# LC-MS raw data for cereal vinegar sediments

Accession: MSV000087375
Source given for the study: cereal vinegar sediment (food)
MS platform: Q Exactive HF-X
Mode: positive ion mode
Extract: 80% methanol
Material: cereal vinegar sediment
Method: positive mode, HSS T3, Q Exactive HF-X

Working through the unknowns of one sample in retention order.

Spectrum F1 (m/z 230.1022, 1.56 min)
230.1032 [999][C10H16NO5+ (precursor)] 213.1239 [946] 182.0816 [389][C9H12NO3+ (CH4O2 lost)] 97.0290 [358][C5H5O2+ (C5H11NO3 lost)] 98.0606 [331][C5H8NO+ (C5H8O4 lost)] 212.0920 [279][C10H14NO4+ (H2O lost)] 169.0976 [246] 186.1029 [220] 213.0889 [215] 70.0659 [171][C4H8N+ (C6H8O5 lost)] 87.0448 [151][C4H7O2+ (C6H9NO3 lost)] 195.1131 [150] 86.0608 [125][C4H8NO+ (C6H8O4 lost)] 164.0709 [125][C9H10NO2+ (CH6O3 lost)]
Result: Best ion formula, uncertain: C10H16NO5+.

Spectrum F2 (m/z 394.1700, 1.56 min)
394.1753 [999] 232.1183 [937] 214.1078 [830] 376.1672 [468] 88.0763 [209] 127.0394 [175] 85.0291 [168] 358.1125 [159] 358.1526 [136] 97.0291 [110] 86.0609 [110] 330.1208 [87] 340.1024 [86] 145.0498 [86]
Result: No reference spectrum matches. Formula: undetermined. Neutral losses: C6H10O5 to 232.1183, C6H12O6 to 214.1078. Small ions: 127.0394 C6H7O3+, 97.0291 C5H5O2+, 88.0763 C4H10NO+, 86.0609 C4H8NO+, 85.0291 C4H5O2+.

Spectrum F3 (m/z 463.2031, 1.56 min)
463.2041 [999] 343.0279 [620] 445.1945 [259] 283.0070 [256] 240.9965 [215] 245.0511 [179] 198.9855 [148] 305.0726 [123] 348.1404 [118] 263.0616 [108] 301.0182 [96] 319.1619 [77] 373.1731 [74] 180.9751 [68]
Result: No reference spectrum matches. Formula: undetermined. Neutral losses: H2O to 445.1945.

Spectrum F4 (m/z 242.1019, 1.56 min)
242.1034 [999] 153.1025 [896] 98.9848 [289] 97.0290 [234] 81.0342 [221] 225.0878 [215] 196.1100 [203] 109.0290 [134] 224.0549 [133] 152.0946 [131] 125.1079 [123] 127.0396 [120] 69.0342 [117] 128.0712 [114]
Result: Best ion formula, uncertain: C11H16NO5+. Another ion of the same compound would help confirm this.

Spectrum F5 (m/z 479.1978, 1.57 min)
359.0055 [999] 254.1139 [694][C11H16N3O4+] 317.1467 [457][C12H21N4O6+ (C6H10O5 lost)] 260.1133 [360][C11H18NO6+] 150.0917 [359][C9H12NO+] 351.1667 [322] 198.1129 [303][C10H16NO3+] 479.1967 [293][C18H31N4O11+ (precursor)] 202.0829 [277][C7H12N3O4+] 180.1023 [252][C10H14NO2+] 461.1888 [186][C18H29N4O10+ (H2O lost)] 242.1029 [159][C11H16NO5+] 399.1886 [157] 316.9946 [141]
Result: C18H31N4O11+; most likely C18H30N4O11 as [M+H]+. No structure assigned.

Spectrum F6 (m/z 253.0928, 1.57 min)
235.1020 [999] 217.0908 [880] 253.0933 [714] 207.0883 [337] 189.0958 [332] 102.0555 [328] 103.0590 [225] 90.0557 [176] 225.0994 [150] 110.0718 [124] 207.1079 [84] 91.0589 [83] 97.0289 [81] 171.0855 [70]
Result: Best ion formula, uncertain: C10H13N4O4+. This scan alone may not settle the call. Much of the strong signal is not assigned to this ion.

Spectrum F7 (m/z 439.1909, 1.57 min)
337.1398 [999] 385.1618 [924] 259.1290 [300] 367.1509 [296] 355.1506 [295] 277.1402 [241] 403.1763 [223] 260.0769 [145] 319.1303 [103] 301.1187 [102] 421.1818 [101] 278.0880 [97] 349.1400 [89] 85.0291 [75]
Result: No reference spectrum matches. Formula: undetermined. Neutral losses: H2O to 421.1818, 3 H2O to 385.1618, C6H10O5 to 277.1402, C6H12O6 to 259.1290. Small ions: 85.0291 C4H5O2+.

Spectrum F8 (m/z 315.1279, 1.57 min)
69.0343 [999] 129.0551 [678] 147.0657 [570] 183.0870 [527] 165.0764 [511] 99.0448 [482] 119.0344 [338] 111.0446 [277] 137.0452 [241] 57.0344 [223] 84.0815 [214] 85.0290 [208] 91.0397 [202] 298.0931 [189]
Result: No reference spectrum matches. Formula: undetermined. Neutral losses: C5H8O4 to 183.0870. Small ions: 165.0764 C6H13O5+, 147.0657 C6H11O4+, 129.0551 C6H9O3+, 119.0344 C4H7O4+, 111.0446 C6H7O2+, 99.0448 C5H7O2+, 91.0397 C3H7O3+, 85.0290 C4H5O2+, 84.0815 C5H10N+, 69.0343 C4H5O+. Often a marker: 84.0815 (lysine or pipecolate immonium); isomers are possible.

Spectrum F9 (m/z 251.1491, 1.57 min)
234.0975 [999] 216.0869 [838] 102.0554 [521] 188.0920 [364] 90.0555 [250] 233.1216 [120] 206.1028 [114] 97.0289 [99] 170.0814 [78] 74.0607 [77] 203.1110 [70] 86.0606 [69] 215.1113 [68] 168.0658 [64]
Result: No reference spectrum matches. Formula: undetermined. Small ions: 102.0554 C4H8NO2+, 90.0555 C3H8NO2+, 86.0606 C4H8NO+, 74.0607 C3H8NO+.

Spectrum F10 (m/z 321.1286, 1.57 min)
321.1302 [999][C12H21N2O8+ (precursor)] 243.0981 [675][C10H15N2O5+ (C2H6O3 lost)] 207.0769 [669][C10H11N2O3+ (C2H10O5 lost)] 225.0876 [566][C10H13N2O4+ (C2H8O4 lost)] 303.1188 [472] 165.0663 [340][C8H9N2O2+ (C4H12O6 lost)] 285.1091 [274][C12H17N2O6+ (2 H2O lost)] 249.0874 [197][C12H13N2O4+ (H8O4 lost)] 267.0981 [194][C12H15N2O5+ (3 H2O lost)] 189.0664 [175][C10H9N2O2+ (C2H12O6 lost)] 231.0768 [97][C12H11N2O3+ (H10O5 lost)] 195.0766 [91][C9H11N2O3+ (C3H10O5 lost)] 179.0820 [80][C9H11N2O2+ (C3H10O6 lost)] 61.0292 [75][C2H5O2+]
Result: Tentatively Fructosazine, OCC(O)C(O)C(O)c1cnc(C(O)C(O)C(O)CO)cn1 or a related isomer (C12H20N2O8, [M+H]+). Class: Diazines.
Possible structures for C12H20N2O8 [M+H]+ (probability): 11% Fructosazine, OCC(O)C(O)C(O)c1cnc(C(O)C(O)C(O)CO)cn1 | 89% something else

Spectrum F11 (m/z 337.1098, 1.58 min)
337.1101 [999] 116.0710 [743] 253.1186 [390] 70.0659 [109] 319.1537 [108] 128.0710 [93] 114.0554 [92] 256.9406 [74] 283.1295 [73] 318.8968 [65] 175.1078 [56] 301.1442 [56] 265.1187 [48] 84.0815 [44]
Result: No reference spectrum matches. Formula: undetermined. Small ions: 128.0710 C6H10NO2+, 116.0710 C5H10NO2+, 114.0554 C5H8NO2+, 84.0815 C5H10N+, 70.0659 C4H8N+.

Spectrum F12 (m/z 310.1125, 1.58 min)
244.0643 [999] 180.0660 [951][C9H10NO3+ (C2H10O6 lost)] 210.0766 [794][C10H12NO4+ (CH8O5 lost)] 228.0872 [299][C10H14NO5+ (CH6O4 lost)] 166.0537 [290] 152.0345 [283][C7H6NO3+ (C4H14O6 lost)] 292.1384 [263] 99.0446 [237][C5H7O2+] 149.0270 [232] 166.0866 [181][C9H12NO2+ (C2H8O7 lost)] 164.0709 [159][C9H10NO2+ (C2H10O7 lost)] 74.0244 [143][C2H4NO2+] 226.0518 [128] 69.0342 [125][C4H5O+]
Result: Best ion formula, uncertain: C11H20NO9+. This scan alone may not settle the call.

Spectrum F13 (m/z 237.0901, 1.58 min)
173.0925 [999][C7H13N2O3+ (CH4OS lost)] 166.0537 [876][C5H12NO3S+ (C3H5NO lost)] 146.0451 [485][C5H8NO4+ (C3H9NS lost)] 128.0710 [300][C6H10NO2+ (C2H7NO2S lost)] 130.0502 [266][C5H8NO3+ (C3H9NOS lost)] 237.0907 [228][C8H17N2O4S+ (precursor)] 138.0554 [185][C7H8NO2+ (CH9NO2S lost)] 174.0768 [160][C7H12NO4+ (CH5NS lost)] 149.0269 [152][C5H9O3S+ (C3H8N2O lost)] 98.0971 [137][C6H12N+ (C2H5NO4S lost)] 192.0689 [120][C7H14NO3S+ (CH3NO lost)] 106.0504 [110][C3H8NO3+ (C5H9NOS lost)] 192.0872 [102] 100.0400 [89][C4H6NO2+ (C4H11NO2S lost)]
Result: Best ion formula, uncertain: C8H17N2O4S+.

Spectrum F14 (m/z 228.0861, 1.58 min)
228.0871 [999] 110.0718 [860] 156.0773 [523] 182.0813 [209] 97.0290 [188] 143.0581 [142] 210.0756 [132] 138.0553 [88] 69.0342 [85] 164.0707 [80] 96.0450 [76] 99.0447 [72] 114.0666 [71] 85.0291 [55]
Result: Best ion formula, uncertain: C10H14NO5+.

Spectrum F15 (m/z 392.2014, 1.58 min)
308.1614 [999][C15H22N3O4+ (CH8O4 lost)] 211.1082 [691][C10H15N2O3+ (C6H15NO5 lost)] 338.1713 [266] 356.1822 [183][C16H26N3O6+ (2 H2O lost)] 183.1134 [177][C9H15N2O2+] 97.0290 [173][C5H5O2+] 127.0394 [171][C6H7O3+] 85.0292 [120][C4H5O2+] 320.1617 [113][C16H22N3O4+ (H8O4 lost)] 213.1238 [106][C10H17N2O3+ (C6H13NO5 lost)] 374.1943 [100][C16H28N3O7+ (H2O lost)] 145.0500 [95][C6H9O4+] 98.9848 [91] 230.1505 [91][C10H20N3O3+ (C6H10O5 lost)]
Result: Best ion formula, uncertain: C16H30N3O8+.

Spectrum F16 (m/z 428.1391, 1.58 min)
116.0711 [999][C5H10NO2+] 248.1133 [192][C10H18NO6+ (C5H8O7 lost)] 410.1675 [127] 70.0659 [126][C4H8N+] 260.0770 [116][C10H14NO7+ (C5H12O6 lost)] 278.0881 [106][C10H16NO8+ (C5H10O5 lost)] 230.1031 [55][C10H16NO5+ (C5H10O8 lost)] 392.1570 [49]
Result: Best ion formula, uncertain: C15H26NO13+.

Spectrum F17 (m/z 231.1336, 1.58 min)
214.0725 [999] 214.1087 [912][C10H16NO4+ (NH3 lost)] 168.0656 [490][C8H10NO3+ (C2H9NO lost)] 186.0762 [429][C8H12NO4+ (C2H7N lost)] 88.0762 [360][C4H10NO+ (C6H9NO3 lost)] 116.0709 [108][C5H10NO2+ (C5H9NO2 lost)] 196.0969 [105][C10H14NO3+ (H2O + NH3 lost)] 86.0606 [85][C4H8NO+ (C6H11NO3 lost)] 97.0289 [58][C5H5O2+ (C5H14N2O2 lost)] 166.0865 [57][C9H12NO2+ (CH7NO2 lost)] 202.1074 [56][C9H16NO4+ (CH3N lost)] 100.0762 [43][C5H10NO+ (C5H9NO3 lost)]
Result: Best ion formula, uncertain: C10H19N2O4+.

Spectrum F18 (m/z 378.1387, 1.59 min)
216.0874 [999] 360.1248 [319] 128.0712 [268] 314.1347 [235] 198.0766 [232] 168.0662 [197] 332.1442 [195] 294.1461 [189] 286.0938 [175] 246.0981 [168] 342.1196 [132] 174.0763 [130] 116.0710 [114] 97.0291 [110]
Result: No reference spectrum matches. Formula: undetermined. Neutral losses: 2 H2O to 342.1196, C5H8O4 to 246.0981, C6H10O5 to 216.0874, C6H12O6 to 198.0766. Small ions: 168.0662 C8H10NO3+, 128.0712 C6H10NO2+, 116.0710 C5H10NO2+, 97.0291 C5H5O2+.

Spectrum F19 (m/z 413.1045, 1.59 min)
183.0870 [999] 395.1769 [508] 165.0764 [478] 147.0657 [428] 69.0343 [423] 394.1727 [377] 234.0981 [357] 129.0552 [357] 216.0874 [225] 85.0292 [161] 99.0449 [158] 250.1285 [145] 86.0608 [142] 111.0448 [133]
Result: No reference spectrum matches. Formula: undetermined. Small ions: 165.0764 C6H13O5+, 147.0657 C6H11O4+, 129.0552 C6H9O3+, 111.0448 C6H7O2+, 99.0449 C5H7O2+, 86.0608 C4H8NO+, 85.0292 C4H5O2+, 69.0343 C4H5O+.

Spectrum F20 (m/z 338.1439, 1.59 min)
116.0712 [999][C5H10NO2+] 338.1460 [915][C13H24NO9+ (precursor)] 320.1335 [900] 302.1219 [478] 117.0746 [453] 254.1232 [384] 176.0924 [373][C7H14NO4+ (C6H10O5 lost)] 102.0557 [363][C4H8NO2+] 128.0711 [310][C6H10NO2+] 255.0979 [244] 188.0923 [201][C8H14NO4+ (C5H10O5 lost)] 70.0659 [198][C4H8N+] 284.1144 [137][C13H18NO6+ (3 H2O lost)] 212.0923 [131][C10H14NO4+ (C3H10O5 lost)]
Result: Best ion formula, uncertain: C13H24NO9+.
Possible structures for C13H23NO9 [M+H]+ (probability): 38% Streptobiosamine, CNC1C(OC(C=O)C(O)(C=O)C(C)O)OC(CO)C(O)C1O | 3% CNC1C(OC2C(O)OC(C)C2(O)C=O)OC(CO)C(O)C1O | 59% something else

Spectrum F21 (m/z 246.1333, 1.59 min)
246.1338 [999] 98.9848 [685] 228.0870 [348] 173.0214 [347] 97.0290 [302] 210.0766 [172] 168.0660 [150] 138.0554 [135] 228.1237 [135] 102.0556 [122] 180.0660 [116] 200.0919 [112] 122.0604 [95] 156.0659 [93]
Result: Best ion formula, uncertain: C11H20NO5+. This spectrum alone may not be enough to confirm it.

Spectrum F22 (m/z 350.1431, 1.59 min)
350.1441 [999][C14H24NO9+ (precursor)] 332.1353 [623][C14H22NO8+ (H2O lost)] 314.1247 [320][C14H20NO7+ (2 H2O lost)] 188.0913 [147] 128.0710 [91][C6H10NO2+] 219.0468 [90] 188.0735 [81] 187.0706 [70] 84.0814 [68][C5H10N+] 218.1039 [68][C9H16NO5+ (C5H8O4 lost)] 85.0291 [65][C4H5O2+] 200.0922 [64][C9H14NO4+ (C5H10O5 lost)] 118.0867 [63][C5H12NO2+] 284.0966 [60]
Result: Best ion formula, uncertain: C14H24NO9+.

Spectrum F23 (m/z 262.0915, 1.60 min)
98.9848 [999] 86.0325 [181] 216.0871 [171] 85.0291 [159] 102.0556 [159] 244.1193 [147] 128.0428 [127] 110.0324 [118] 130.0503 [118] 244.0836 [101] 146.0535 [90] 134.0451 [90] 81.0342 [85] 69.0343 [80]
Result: Best ion formula, uncertain: C10H16NO7+. Much of the strong signal is not assigned to this ion.

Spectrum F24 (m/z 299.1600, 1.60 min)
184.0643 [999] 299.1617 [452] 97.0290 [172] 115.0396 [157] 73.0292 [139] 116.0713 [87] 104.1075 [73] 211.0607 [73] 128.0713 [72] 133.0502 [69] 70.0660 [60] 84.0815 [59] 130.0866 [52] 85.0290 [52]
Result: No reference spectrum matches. Tentative formulas, best first: C14H23N2O5+ (score 0.57, explains 78%). The first would be C14H22N2O5 as [M+H]+. Assuming C14H23N2O5+: main product ions: 211.0607 C10H11O5+, 133.0502 C5H9O4+, 130.0866 C6H12NO2+, 128.0713 C6H10NO2+, 116.0713 C5H10NO2+, 115.0396 C5H7O3+, 104.1075 C5H14NO+, 97.0290 C5H5O2+, 85.0290 C4H5O2+, 84.0815 C5H10N+, 73.0292 C3H5O2+, 70.0660 C4H8N+.

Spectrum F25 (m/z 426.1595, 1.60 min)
246.0979 [999][C10H16NO6+ (C6H12O6 lost)] 264.1082 [937][C10H18NO7+ (C6H10O5 lost)] 186.0767 [518][C8H12NO4+] 144.0659 [511][C6H10NO3+] 408.1507 [417][C16H26NO11+ (H2O lost)] 198.0766 [378][C9H12NO4+] 85.0292 [367][C4H5O2+] 426.1582 [358][C16H28NO12+ (precursor)] 390.1396 [308] 120.0661 [273][C4H10NO3+] 97.0291 [254][C5H5O2+] 276.1088 [252][C11H18NO7+ (C5H10O5 lost)] 228.0875 [246][C10H14NO5+ (C6H14O7 lost)] 294.1191 [214][C11H20NO8+ (C5H8O4 lost)]
Result: Best ion formula, uncertain: C16H28NO12+.

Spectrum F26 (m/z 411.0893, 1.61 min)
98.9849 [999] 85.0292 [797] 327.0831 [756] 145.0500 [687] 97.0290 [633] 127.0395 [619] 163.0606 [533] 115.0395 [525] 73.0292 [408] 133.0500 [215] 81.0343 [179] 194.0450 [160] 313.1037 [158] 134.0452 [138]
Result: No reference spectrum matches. Formula: undetermined. Small ions: 163.0606 C6H11O5+, 145.0500 C6H9O4+, 133.0500 C5H9O4+, 127.0395 C6H7O3+, 115.0395 C5H7O3+, 97.0290 C5H5O2+, 85.0292 C4H5O2+, 81.0343 C5H5O+, 73.0292 C3H5O2+. Often a marker: 163.0606 (hexose oxonium); isomers are possible.

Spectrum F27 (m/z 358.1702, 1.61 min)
104.0714 [999] 97.0291 [947][C5H5O2+] 133.0497 [824][C5H9O4+] 85.0291 [800][C4H5O2+] 340.1563 [718] 127.0395 [686][C6H7O3+] 340.1025 [681] 138.0552 [595] 145.0503 [550][C6H9O4+] 70.0660 [529] 179.0557 [472][C6H11O6+ (C7H17NO4 lost)] 58.0660 [459] 115.0396 [439][C5H7O3+] 196.0583 [389]
Result: Best ion formula, uncertain: C13H28NO10+.

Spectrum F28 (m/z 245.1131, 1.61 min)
245.1133 [999][C10H17N2O5+ (precursor)] 70.0659 [167][C4H8N+ (C6H9NO5 lost)] 227.1032 [127][C10H15N2O4+ (H2O lost)] 71.0692 [81] 181.0696 [78] 228.0854 [76] 147.0768 [69][C5H11N2O3+ (C5H6O2 lost)] 167.0820 [66][C8H11N2O2+ (C2H6O3 lost)] 209.0929 [66][C10H13N2O3+ (2 H2O lost)] 97.0291 [65][C5H5O2+ (C5H12N2O3 lost)] 148.0807 [63] 180.0658 [43][C9H10NO3+ (CH7NO2 lost)] 228.1283 [39] 210.0761 [34][C10H12NO4+ (H2O + NH3 lost)]
Result: C10H17N2O5+; most likely C10H16N2O5 as [M+H]+. No structure assigned.

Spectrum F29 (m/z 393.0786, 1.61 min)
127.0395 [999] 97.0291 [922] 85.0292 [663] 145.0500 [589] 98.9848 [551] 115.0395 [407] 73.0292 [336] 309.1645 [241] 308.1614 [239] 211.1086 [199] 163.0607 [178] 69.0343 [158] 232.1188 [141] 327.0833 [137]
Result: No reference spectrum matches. Formula: undetermined. Small ions: 163.0607 C6H11O5+, 145.0500 C6H9O4+, 127.0395 C6H7O3+, 115.0395 C5H7O3+, 97.0291 C5H5O2+, 85.0292 C4H5O2+, 73.0292 C3H5O2+, 69.0343 C4H5O+. Often a marker: 163.0607 (hexose oxonium); isomers are possible.
